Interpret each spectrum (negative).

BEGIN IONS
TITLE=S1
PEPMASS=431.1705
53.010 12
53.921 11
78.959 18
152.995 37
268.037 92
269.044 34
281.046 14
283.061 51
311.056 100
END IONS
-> Ion formula probably C23H27O8-.

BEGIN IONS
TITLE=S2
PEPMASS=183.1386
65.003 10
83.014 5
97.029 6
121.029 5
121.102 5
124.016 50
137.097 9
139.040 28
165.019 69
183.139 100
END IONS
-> Ion formula probably C11H19O2-. Some main peaks are unassigned, so the spectrum may be mixed.

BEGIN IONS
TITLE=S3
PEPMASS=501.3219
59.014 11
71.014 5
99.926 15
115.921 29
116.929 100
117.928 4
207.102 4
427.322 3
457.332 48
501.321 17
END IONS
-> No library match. No formula scored well. Losses from the precursor: CO2 to 457.332. By mass alone: 71.014 C3H3O2-, 59.014 C2H3O2-.
